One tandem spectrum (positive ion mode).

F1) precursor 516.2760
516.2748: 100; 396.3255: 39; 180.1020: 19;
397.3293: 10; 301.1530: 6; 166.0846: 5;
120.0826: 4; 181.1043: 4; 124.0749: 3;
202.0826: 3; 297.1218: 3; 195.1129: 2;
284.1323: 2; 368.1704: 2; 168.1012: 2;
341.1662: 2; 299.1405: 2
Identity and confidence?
Composition C27H43NNaO5S+; not identified further. This scan alone may not settle the call. Retention time: 252 s.

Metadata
Sample origin: Homo sapiens
Acquired on: maXis
Preparation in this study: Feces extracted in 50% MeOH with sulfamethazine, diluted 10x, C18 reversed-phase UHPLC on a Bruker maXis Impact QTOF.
Sample: clinical group: HIV infection with opioid and methamphetamine addiction; material: feces; method: C18 RP-UHPLC, Bruker maXis Impact; extract: 50% methanol
Dataset: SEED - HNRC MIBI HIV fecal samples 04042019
